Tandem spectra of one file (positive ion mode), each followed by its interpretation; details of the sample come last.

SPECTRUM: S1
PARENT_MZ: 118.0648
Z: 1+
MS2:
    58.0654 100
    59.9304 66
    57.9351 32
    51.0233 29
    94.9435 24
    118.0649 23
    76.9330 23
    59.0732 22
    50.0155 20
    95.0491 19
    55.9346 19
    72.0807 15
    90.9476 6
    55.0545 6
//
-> Composition C8H8N+; not identified further. tR 0.2 min.

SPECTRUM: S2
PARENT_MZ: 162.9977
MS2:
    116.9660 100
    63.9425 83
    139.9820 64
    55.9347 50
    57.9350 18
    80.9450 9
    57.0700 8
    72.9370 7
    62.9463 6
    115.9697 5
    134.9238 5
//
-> Reads as inorganic or metal-containing ion. (p = 0.80). tR 0.2 min.

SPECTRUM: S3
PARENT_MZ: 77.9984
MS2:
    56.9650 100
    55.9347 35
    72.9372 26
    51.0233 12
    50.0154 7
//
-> Reads as inorganic or metal-containing ion. (p = 0.80). tR 0.2 min.

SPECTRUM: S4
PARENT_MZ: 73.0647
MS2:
    55.0545 100 <C4H7+ (loss of H2O)>
    55.9347 26
    73.0648 16 <C4H9O+ (precursor)>
    60.9579 7
//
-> Ion C4H9O+, likely [M+H]+ of C4H8O; structure open. (p = 0.96). tR 0.2 min.
Candidates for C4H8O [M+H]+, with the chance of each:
- 2-methylpropanal, CC(C)C=O (0.13)
- 3-Buten-1-ol, C=CCCO (0.07)
- Cyclobutanol, OC1CCC1 (0.06)
- Butanone, CCC(C)=O (0.06)
- something else (0.68)

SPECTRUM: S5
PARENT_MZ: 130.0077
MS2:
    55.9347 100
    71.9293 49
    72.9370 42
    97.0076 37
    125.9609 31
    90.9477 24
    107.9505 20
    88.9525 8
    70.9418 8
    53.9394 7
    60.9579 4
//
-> Reads as inorganic or metal-containing ion. (p = 0.80). tR 0.2 min.

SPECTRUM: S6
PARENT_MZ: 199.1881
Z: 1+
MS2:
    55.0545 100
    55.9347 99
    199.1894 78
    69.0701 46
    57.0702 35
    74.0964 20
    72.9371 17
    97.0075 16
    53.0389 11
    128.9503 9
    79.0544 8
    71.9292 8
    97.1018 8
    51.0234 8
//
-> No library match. No confident formula. By mass alone: 74.0964 C4H12N+. tR 0.2 min.

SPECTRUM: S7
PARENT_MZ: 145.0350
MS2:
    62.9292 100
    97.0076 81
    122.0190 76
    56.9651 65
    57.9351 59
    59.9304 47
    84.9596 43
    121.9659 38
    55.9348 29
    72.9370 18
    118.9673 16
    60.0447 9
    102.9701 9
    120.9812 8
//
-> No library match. No confident formula. tR 0.3 min.

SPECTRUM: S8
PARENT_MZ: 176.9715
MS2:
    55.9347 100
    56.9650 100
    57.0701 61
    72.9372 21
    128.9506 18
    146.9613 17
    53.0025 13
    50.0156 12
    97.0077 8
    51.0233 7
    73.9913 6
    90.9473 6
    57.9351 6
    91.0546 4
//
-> Reads as inorganic or metal-containing ion. (p = 0.80). tR 0.3 min.

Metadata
Organism: Homo sapiens
Mass spectrometer: Q Exactive
Study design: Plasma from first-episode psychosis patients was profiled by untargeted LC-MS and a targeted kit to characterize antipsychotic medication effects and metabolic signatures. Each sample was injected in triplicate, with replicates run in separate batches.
Clinical group: first episode psychosis
Material: plasma
Study: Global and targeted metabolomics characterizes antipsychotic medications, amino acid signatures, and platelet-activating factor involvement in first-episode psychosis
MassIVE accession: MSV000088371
